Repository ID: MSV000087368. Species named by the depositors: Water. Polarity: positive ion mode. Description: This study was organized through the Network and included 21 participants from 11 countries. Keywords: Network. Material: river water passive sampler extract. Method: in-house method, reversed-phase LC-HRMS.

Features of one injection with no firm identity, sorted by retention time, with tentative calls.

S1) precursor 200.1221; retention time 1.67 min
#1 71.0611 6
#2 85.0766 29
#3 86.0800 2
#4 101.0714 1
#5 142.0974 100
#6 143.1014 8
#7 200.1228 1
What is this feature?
Tentatively Mebicar, CN1C(=O)N(C)C2C1N(C)C(=O)N2C (C8H14N4O2, [M+H]+). Likely class: Azolidines. The selected precursor is its M+1 isotope peak. Estimated probability 0.63.

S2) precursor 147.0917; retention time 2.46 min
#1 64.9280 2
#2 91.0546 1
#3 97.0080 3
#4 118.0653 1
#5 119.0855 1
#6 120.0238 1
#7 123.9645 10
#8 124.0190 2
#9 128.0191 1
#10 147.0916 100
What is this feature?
Best ion formula, uncertain: C9H11N2+. The call may need more than this one scan.

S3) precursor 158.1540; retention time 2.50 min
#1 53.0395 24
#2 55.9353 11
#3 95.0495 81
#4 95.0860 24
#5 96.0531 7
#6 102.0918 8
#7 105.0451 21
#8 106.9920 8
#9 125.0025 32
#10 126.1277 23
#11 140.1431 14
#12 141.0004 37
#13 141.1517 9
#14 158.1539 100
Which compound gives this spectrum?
Best ion formula, uncertain: C9H20NO+.

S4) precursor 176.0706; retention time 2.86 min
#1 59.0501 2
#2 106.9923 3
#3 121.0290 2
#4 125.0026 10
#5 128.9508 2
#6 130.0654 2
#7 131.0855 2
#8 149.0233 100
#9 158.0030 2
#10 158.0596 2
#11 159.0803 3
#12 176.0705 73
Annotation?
Best ion formula, uncertain: C10H10NO2+. Some main peaks are unassigned, so the spectrum may be mixed.

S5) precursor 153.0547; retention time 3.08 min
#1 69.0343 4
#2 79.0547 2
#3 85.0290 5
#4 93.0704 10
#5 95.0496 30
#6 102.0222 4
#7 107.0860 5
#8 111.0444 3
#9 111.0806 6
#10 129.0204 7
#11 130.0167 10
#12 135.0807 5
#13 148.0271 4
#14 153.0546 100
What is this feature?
Likely formula C8H8O3 ([M+H]+, ion C8H9O3+). Estimated probability 0.83.
Assigned peaks: 153.0546 precursor; 111.0444 C6H7O2+ (C2H2O lost); 95.0496 C6H7O+ (C2H2O2 lost); 85.0290 C4H5O2+ (C4H4O lost); 79.0547 C6H7+ (C2H2O3 lost); 69.0343 C4H5O+ (C4H4O2 lost)

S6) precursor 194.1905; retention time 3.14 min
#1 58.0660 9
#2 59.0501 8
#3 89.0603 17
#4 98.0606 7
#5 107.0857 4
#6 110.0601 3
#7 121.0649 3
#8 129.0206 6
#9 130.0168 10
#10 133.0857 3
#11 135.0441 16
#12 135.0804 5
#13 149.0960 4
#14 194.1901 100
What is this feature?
Low-mass fragments fit 107.0857 C8H11+.

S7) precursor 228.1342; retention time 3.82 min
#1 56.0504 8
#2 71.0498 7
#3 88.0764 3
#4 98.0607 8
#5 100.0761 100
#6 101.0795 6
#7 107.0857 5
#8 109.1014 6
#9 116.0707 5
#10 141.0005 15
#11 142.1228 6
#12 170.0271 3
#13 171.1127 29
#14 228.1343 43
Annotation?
Low-mass fragments fit 171.1127 C8H15N2O2+, 142.1228 C8H16NO+, 116.0707 C5H10NO2+, 109.1014 C8H13+, 100.0761 C5H10NO+. Formula candidates: C10H18N3O3+ (score 0.45, explains 55%).

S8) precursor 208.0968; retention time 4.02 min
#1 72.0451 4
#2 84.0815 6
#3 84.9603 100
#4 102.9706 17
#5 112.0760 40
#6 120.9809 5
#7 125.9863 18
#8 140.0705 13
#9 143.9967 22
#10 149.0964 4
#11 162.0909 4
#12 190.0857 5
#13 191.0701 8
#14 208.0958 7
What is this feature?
Best ion formula, uncertain: C11H14NO3+. The call may need more than this one scan. Some main peaks are unassigned, so the spectrum may be mixed.
